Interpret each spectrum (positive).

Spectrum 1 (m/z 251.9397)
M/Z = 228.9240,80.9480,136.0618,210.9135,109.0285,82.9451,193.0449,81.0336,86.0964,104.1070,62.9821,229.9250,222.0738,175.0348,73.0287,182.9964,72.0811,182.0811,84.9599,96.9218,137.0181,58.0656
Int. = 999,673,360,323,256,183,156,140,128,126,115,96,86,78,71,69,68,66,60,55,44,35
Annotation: Reads as inorganic or metal-containing ion. This scan alone may not settle the call. Estimated probability 0.78. RT = 0.5 min

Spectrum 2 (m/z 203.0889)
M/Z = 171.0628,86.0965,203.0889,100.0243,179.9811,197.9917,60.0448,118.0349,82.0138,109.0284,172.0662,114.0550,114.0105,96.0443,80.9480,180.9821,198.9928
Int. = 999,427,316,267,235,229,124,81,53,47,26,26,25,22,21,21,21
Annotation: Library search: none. Formula: undetermined. Losses from the precursor: CH4O to 171.0628. Low-mass fragments fit 60.0448 C2H6NO+. RT = 0.4 min

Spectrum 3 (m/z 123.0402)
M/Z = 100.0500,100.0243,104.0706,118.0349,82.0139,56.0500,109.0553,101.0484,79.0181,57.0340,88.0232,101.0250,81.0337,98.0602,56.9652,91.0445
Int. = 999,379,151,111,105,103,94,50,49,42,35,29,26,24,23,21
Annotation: Likely magnesium adduct ion: MgC4H7N2O+. This scan alone may not settle the call. Estimated probability 0.90. RT = 0.5 min

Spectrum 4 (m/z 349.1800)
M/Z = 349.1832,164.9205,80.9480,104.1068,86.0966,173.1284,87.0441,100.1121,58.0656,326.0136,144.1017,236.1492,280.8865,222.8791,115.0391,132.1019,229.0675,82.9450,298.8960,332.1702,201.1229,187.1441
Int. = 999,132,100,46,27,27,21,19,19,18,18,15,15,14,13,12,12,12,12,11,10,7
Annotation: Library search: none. Formula: undetermined. Low-mass fragments fit 173.1284 C8H17N2O2+, 144.1017 C7H14NO2+, 132.1019 C6H14NO2+, 115.0391 C5H7O3+, 104.1068 C5H14NO+, 100.1121 C6H14N+, 87.0441 C4H7O2+, 86.0966 C5H12N+, 58.0656 C3H8N+. Often a marker: 104.1068 (choline), 86.0966 (leucine or isoleucine immonium); isomers are possible. RT = 0.5 min

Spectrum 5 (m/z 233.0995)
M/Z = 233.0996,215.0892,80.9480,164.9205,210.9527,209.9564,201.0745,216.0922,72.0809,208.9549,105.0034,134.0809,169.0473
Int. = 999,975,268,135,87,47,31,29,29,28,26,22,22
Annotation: Best ion formula, uncertain: C8H18NaO6+. Estimated probability 0.61. RT = 0.5 min.
Peak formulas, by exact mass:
m/z 233.0996 precursor
m/z 215.0892 C8H16NaO5+ loss of H2O

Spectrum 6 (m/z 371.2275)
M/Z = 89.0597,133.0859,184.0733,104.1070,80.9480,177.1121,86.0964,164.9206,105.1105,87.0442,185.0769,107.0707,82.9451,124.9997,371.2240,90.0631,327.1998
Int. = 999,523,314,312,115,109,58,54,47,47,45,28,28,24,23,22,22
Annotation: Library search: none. Formula: undetermined. Low-mass fragments fit 104.1070 C5H14NO+, 89.0597 C4H9O2+, 86.0964 C5H12N+. Often a marker: 104.1070 (choline), 89.0597 (polyethylene glycol unit); isomers are possible. RT = 0.5 min

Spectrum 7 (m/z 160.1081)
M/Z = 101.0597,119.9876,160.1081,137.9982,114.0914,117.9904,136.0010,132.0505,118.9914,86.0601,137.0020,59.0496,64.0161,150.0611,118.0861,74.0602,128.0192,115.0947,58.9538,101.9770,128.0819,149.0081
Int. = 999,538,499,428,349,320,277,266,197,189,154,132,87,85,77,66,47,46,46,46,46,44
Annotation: Tentatively Guanidinobutyric acid methyl ester, COC(=O)CCCNC(=N)N or a related isomer (C6H13N3O2, [M+H]+). RT = 0.4 min

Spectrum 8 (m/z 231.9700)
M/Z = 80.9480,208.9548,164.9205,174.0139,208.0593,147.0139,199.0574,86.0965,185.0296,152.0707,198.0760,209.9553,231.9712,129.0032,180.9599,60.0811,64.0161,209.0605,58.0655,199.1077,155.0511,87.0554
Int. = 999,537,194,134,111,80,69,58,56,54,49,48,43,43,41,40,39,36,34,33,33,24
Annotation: Reads as inorganic or metal-containing ion. Estimated probability 0.80. RT = 0.4 min

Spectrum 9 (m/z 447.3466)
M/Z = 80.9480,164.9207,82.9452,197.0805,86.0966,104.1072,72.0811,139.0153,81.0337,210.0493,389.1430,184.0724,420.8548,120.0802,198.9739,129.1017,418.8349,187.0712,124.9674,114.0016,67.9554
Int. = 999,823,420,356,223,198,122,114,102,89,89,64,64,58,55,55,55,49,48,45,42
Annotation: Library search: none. Formula: undetermined. Low-mass fragments fit 120.0802 C8H10N+, 104.1072 C5H14NO+, 86.0966 C5H12N+, 81.0337 C5H5O+, 72.0811 C4H10N+. Often a marker: 104.1072 (choline); isomers are possible. RT = 0.5 min

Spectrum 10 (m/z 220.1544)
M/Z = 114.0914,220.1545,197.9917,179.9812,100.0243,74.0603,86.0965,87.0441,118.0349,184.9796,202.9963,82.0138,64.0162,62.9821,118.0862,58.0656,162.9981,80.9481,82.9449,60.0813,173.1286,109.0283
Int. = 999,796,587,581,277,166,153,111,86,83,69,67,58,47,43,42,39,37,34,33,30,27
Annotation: Best ion formula, uncertain: C10H22NO4+. This scan alone may not settle the call. RT = 0.4 min

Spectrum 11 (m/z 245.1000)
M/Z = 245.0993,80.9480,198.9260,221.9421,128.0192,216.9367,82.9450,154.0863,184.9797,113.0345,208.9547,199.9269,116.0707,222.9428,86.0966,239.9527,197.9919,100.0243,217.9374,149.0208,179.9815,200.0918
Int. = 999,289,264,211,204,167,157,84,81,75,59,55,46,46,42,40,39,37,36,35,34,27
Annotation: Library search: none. Formula: undetermined. Low-mass fragments fit 154.0863 C8H12NO2+, 116.0707 C5H10NO2+, 113.0345 C4H5N2O2+, 86.0966 C5H12N+. RT = 0.4 min

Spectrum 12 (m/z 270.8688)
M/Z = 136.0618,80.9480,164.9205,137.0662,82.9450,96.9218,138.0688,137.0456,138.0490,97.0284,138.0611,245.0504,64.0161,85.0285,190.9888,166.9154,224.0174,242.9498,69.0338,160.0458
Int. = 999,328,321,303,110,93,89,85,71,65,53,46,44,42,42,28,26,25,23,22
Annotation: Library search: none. Formula: undetermined. RT = 0.4 min

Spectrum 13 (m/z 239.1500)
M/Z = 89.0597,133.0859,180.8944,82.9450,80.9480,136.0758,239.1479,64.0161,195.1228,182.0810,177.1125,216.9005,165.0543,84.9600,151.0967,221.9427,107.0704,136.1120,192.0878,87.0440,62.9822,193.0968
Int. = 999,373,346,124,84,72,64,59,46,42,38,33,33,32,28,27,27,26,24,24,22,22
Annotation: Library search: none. Formula: undetermined. Low-mass fragments fit 136.0758 C8H10NO+, 89.0597 C4H9O2+. Often a marker: 89.0597 (polyethylene glycol unit); isomers are possible. RT = 0.4 min

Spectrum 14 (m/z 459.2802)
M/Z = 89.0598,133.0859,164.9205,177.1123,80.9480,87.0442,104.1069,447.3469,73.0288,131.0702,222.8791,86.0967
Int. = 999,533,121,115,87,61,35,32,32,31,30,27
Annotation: [M+H]+ of C20H42O11; best candidate, uncertain: decaethylene glycol, OCCOCCOCCOCCOCCOCCOCCOCCOCCOCCO. Estimated probability 0.66. RT = 0.5 min.
Peak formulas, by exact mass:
m/z 177.1123 C8H17O4+
m/z 89.0598 C4H9O2+
m/z 87.0442 C4H7O2+
Possible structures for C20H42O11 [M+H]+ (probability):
decaethylene glycol, OCCOCCOCCOCCOCCOCCOCCOCCOCCOCCO (66%)
other (34%)

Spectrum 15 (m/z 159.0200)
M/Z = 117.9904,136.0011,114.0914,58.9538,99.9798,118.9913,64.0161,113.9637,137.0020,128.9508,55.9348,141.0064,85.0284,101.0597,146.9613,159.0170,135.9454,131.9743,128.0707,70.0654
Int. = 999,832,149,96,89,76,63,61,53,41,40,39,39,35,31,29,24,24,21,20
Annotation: Reads as inorganic or metal-containing ion. This scan alone may not settle the call. Estimated probability 0.78. RT = 0.5 min

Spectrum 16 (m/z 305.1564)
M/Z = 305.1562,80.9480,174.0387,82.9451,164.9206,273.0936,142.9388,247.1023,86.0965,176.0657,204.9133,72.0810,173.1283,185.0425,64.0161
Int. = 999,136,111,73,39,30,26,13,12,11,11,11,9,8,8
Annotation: Best ion formula, uncertain: C12H26NaO7+. This ion alone may not settle the call. RT = 0.4 min

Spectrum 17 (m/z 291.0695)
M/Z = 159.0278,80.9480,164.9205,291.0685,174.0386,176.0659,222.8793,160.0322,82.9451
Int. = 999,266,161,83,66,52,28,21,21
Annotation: [M+Na]+ of C10H12N4O5; best candidate, uncertain: Inosine, O=c1nc[nH]c2c1ncn2C1OC(CO)C(O)C1O. Estimated probability 0.68. RT = 0.4 min.
Peak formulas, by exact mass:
m/z 291.0685 precursor
m/z 176.0659 C5H10N3O4+
m/z 159.0278 C5H4N4NaO+
Possible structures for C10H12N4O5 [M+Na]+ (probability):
Inosine, O=c1nc[nH]c2c1ncn2C1OC(CO)C(O)C1O (68%)
Allopurinol riboside, OCC1OC(n2ncc3c(O)ncnc32)C(O)C1O (6%)
other (26%)

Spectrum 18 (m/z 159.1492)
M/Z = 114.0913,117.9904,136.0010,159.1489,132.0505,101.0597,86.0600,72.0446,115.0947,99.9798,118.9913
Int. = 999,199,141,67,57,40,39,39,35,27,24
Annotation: Likely formula C8H18N2O ([M+H]+, ion C8H19N2O+). Estimated probability 0.89. RT = 0.4 min.
Peak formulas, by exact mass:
m/z 159.1489 precursor
m/z 114.0913 C6H12NO+ loss of C2H7N

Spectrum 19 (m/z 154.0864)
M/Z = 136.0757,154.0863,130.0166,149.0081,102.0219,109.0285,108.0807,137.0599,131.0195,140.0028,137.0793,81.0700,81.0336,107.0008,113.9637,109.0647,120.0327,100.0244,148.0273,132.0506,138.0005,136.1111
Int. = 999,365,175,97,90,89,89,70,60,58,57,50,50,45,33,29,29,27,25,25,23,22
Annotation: Best ion formula, uncertain: C8H12NO2+. Estimated probability 0.86. RT = 0.4 min.
Peak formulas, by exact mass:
m/z 154.0863 precursor
m/z 137.0599 C8H9O2+ loss of NH3
m/z 136.0757 C8H10NO+ loss of H2O
m/z 109.0285 C6H5O2+ loss of C2H7N
m/z 108.0807 C7H10N+ loss of CH2O2
m/z 81.0700 C6H9+ loss of C2H3NO2
m/z 81.0336 C5H5O+ loss of C3H7NO

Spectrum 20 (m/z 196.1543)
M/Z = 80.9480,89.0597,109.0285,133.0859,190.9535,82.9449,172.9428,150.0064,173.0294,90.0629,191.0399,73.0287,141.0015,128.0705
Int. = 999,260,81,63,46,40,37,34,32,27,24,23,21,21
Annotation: Composition C8H22NO4+; not identified further. This scan alone may not settle the call. RT = 0.4 min

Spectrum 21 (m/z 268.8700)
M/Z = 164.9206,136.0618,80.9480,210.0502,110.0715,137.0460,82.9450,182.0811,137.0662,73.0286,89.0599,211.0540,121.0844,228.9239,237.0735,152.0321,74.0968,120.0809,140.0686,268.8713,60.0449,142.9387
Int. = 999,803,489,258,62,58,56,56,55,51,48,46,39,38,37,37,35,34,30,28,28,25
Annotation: Reads as inorganic or metal-containing ion. This scan alone may not settle the call. Estimated probability 0.78. RT = 0.5 min

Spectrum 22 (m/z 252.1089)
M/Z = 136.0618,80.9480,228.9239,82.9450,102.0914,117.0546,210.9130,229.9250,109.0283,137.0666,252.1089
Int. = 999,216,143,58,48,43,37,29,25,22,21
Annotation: Tentatively Deoxyadenosine, Nc1ncnc2c1ncn2C1CC(O)C(CO)O1 or a related isomer (C10H13N5O3, [M+H]+). Estimated probability 0.53. RT = 0.4 min.
Peak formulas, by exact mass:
m/z 252.1089 precursor
m/z 136.0618 C5H6N5+
m/z 117.0546 C5H9O3+
Possible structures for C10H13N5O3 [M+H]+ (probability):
Deoxyadenosine, Nc1ncnc2c1ncn2C1CC(O)C(CO)O1 (20%)
other (80%)

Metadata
Source given for the study: environmental samples
Mass spectrometer: Q Exactive
Preparation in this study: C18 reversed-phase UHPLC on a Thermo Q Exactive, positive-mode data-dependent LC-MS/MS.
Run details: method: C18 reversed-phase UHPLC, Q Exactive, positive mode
Title: EMP 500 Metabolomics
Repository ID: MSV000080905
